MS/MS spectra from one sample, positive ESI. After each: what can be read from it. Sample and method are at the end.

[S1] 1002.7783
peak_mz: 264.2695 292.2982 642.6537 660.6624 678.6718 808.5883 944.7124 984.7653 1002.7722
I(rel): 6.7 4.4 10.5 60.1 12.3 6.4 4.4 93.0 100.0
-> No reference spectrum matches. No confident formula. Precursor loses H2O to 984.7653, C12H20O10 to 678.6718. Elutes at 517 s.

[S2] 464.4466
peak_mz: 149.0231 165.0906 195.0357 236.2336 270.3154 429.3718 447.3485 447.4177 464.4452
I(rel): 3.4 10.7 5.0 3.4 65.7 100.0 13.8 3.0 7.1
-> The ion is C30H58NO2+. Another ion of the same compound would help confirm this. Some main peaks are unassigned, so the spectrum may be mixed. Elutes at 335 s.

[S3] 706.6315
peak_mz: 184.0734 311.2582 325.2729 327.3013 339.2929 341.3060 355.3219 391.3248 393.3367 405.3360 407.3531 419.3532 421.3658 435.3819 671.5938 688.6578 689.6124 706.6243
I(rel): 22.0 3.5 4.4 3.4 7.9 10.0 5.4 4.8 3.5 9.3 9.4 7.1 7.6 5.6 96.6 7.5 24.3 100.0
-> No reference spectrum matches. Ranked ion formulas (unconfirmed): C44H84NO5+, score 0.51. The first would be C44H80O5 as [M+NH4]+. Under C44H84NO5+: assigned ions: 689.6124 C44H81O5+, 671.5938 C44H79O4+, 435.3819 C28H51O3+, 421.3658 C27H49O3+, 419.3532 C27H47O3+, 407.3531 C26H47O3+, 405.3360 C26H45O3+, 355.3219 C22H43O3+, 341.3060 C21H41O3+, 325.2729 C20H37O3+. Precursor loses H2O + NH3 to 671.5938. Elutes at 534 s.

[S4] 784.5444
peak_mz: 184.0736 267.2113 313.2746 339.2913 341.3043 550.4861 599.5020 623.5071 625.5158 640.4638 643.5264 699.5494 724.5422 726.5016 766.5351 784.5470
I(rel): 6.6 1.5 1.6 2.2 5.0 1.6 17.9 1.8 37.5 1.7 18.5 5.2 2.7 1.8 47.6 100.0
label: [C5H15NO4P+] - - [C21H39O3+] [C21H41O3+] - [C39H67O4+] - - - [C41H71O5+] - - - [C43H77NO8P+] [precursor]
-> Best ion formula, uncertain: C43H79NO9P+. Class: Glycerophospholipids. Confidence 0.87. Elutes at 328 s.

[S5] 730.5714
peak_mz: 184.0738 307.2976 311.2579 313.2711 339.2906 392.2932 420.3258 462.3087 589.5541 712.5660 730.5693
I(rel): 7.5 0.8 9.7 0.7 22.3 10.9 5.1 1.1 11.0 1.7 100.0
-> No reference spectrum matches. Ranked ion formulas (unconfirmed): C41H81NO7P+, score 0.52. The first would be C41H80NO7P as [M+H]+. Under C41H81NO7P+: main product ions: 712.5660 C41H79NO6P+, 589.5541 C39H73O3+, 420.3258 C22H47NO4P+, 339.2906 C21H39O3+, 311.2579 C19H35O3+, 184.0738 C5H15NO4P+. Precursor loses C2H8NO4P to 589.5541. Elutes at 470 s.

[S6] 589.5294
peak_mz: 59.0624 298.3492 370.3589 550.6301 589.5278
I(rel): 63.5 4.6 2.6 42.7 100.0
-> The ion is C37H69N2O3+. Another ion of the same compound would help confirm this. Elutes at 495 s.

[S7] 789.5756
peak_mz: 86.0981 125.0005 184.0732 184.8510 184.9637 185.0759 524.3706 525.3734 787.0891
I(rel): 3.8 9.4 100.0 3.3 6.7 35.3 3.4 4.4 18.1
label: - [C2H6O4P+] [C5H15NO4P+] - - - - - -
-> Best ion formula, uncertain: C42H82N2O9P+. Confidence 0.82. Elutes at 445 s.

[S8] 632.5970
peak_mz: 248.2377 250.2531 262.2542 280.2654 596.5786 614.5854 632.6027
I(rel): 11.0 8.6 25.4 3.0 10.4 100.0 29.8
label: [C17H30N+] [C17H32N+] [C18H32N+] - [C41H74NO+] [C41H76NO2+] [precursor]
-> Ion C41H78NO3+, likely [M+H]+ of C41H77NO3; structure open. Class: Sphingolipids. Confidence 0.98. Elutes at 475 s.

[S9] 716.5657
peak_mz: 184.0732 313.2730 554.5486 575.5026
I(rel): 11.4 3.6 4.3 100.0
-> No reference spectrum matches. Ranked ion formulas (unconfirmed): C40H78NO9+, score 0.67. The first would be C40H77NO9 as [M+H]+. Under C40H78NO9+: assigned ions: 575.5026 C37H67O4+, 554.5486 C35H72NO3+. Elutes at 403 s.

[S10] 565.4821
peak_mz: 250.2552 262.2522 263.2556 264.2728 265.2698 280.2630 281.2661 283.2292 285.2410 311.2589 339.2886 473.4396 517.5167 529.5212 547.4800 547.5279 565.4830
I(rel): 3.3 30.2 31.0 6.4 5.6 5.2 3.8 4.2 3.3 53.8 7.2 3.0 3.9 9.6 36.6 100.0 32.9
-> Best ion formula, uncertain: C35H65O5+. Some main peaks are unassigned, so the spectrum may be mixed. Elutes at 426 s.

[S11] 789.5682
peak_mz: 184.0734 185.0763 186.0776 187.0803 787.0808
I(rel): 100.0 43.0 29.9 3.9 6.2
label: [C5H15NO4P+] - - - -
-> Best ion formula, uncertain: C42H82N2O9P+. Confidence 0.82. Elutes at 415 s.

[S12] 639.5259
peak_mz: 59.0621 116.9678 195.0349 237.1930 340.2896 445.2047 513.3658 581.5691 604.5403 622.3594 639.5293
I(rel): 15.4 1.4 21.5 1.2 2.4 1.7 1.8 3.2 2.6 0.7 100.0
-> Best ion formula, uncertain: C37H71N2O6+. Another ion of the same compound would help confirm this. Elutes at 327 s.

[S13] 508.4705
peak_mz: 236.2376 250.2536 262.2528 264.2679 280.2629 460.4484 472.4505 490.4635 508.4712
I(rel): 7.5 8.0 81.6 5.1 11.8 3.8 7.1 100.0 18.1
label: [C16H30N+] [C17H32N+] [C18H32N+] [C18H34N+] [C18H34NO+] - [C32H58NO+] [C32H60NO2+] [precursor]
-> Tentatively the lipid Cer 32:2;O2 (C32H61NO3, [M+H]+). Confidence 0.67. Elutes at 345 s.

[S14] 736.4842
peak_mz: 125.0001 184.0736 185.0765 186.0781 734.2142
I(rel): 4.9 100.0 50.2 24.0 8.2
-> Best ion formula, uncertain: C39H72NNaO8P+. Confidence 0.54. Elutes at 404 s.

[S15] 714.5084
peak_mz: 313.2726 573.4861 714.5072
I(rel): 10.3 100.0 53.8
label: [C19H37O3+] [C37H65O4+] [precursor]
-> Best ion formula, uncertain: C39H73NO8P+. Class: Glycerophospholipids. Confidence 0.85. Elutes at 378 s.

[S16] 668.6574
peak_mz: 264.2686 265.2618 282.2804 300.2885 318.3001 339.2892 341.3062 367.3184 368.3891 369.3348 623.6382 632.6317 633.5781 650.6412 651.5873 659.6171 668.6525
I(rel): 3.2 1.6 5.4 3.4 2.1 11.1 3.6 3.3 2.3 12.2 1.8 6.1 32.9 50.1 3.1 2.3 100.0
label: [C18H34N+] - [C18H36NO+] [C18H38NO2+] [C18H40NO3+] [C21H39O3+] [C21H41O3+] - [C24H50NO+] [C23H45O3+] - [C42H82NO2+] - [C42H84NO3+] - - [precursor]
-> Tentatively the lipid Cer 42:0;O3 (C42H85NO4, [M+H]+). Confidence 0.62. Elutes at 526 s.

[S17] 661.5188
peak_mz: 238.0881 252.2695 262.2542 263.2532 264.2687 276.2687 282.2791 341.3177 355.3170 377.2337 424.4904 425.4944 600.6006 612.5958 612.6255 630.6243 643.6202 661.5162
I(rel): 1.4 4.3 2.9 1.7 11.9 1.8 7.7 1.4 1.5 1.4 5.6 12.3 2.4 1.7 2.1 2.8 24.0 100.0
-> Best ion formula, uncertain: C39H74KO5+. Another ion of the same compound would help confirm this. Elutes at 511 s.

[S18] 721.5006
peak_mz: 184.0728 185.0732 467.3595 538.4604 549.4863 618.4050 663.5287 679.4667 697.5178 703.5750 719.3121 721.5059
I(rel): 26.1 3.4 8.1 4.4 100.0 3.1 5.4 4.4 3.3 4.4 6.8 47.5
label: [C9H12O4+•] - - - [C35H65O4+] - - - - - - [precursor]
-> Best ion formula, uncertain: C38H74O10P+. Class: Glycerophospholipids. Confidence 0.68. Elutes at 314 s.

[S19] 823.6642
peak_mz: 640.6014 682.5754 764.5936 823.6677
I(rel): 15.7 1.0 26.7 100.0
label: - - [C43H84NNaO6P+] [precursor]
-> Ion C46H93N2NaO6P+, likely [M+Na]+ of C46H93N2O6P; structure open. Confidence 0.87. Elutes at 494 s.

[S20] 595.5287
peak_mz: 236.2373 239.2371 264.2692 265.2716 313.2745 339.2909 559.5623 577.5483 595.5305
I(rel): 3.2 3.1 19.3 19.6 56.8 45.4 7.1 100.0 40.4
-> The ion is C37H71O5+. Elutes at 480 s.

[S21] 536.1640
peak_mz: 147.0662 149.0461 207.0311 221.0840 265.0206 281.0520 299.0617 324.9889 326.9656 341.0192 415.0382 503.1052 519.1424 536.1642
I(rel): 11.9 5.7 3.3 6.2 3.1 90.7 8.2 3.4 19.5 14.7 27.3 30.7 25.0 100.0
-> Likely siloxane background ion. Confidence 0.95. Elutes at 419 s.

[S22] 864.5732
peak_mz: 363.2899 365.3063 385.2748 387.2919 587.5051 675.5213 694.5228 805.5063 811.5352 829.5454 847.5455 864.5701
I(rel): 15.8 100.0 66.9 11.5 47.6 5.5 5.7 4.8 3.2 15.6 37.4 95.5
label: [C23H39O3+] [C23H41O3+] [C25H37O3+] - [C38H67O4+] [C41H71O7+] - [C45H74O10P+] - - [C48H80O10P+] [precursor]
-> Best ion formula, uncertain: C48H83NO10P+. Elutes at 316 s.

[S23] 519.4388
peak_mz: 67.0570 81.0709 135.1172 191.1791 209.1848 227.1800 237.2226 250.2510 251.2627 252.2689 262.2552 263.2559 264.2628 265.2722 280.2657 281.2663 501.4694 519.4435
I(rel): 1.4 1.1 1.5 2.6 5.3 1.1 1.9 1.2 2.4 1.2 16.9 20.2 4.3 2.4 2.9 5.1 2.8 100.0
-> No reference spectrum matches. No confident formula. Low-mass fragments fit 135.1172 C10H15+, 81.0709 C6H9+. Elutes at 388 s.

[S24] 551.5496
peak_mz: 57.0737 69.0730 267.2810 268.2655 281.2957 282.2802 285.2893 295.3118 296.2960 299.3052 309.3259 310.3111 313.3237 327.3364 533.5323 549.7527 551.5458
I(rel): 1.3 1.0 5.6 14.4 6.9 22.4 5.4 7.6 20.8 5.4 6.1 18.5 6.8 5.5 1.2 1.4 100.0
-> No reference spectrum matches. Ranked ion formulas (unconfirmed): C35H71N2O2+, score 0.58. The first would be C35H70N2O2 as [M+H]+. Under C35H71N2O2+: main product ions: 327.3364 C20H43N2O+, 313.3237 C19H41N2O+, 310.3111 C20H40NO+, 309.3259 C20H41N2+, 299.3052 C18H39N2O+, 296.2960 C19H38NO+, 295.3118 C19H39N2+, 285.2893 C17H37N2O+, 282.2802 C18H36NO+, 281.2957 C18H37N2+, 268.2655 C17H34NO+, 267.2810 C17H35N2+. Elutes at 452 s.

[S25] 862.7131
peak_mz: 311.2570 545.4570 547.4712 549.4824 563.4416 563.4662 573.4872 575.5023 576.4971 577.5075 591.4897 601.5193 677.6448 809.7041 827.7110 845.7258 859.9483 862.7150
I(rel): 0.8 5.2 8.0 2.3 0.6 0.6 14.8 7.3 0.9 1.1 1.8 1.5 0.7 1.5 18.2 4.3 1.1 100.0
label: - [C33H62NaO4+] - [C33H66NaO4+] - - [C35H66NaO4+] - - - - [C37H70NaO4+] - - - - - [precursor]
-> The ion is C50H97NNaO8+. Class: Sphingolipids. Another ion of the same compound would help confirm this. Confidence 0.97. Elutes at 532 s.

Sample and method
Species: Homo sapiens
Run details: material: cultured liver cells; method: positive mode QTOF; strain: HepG2
Project: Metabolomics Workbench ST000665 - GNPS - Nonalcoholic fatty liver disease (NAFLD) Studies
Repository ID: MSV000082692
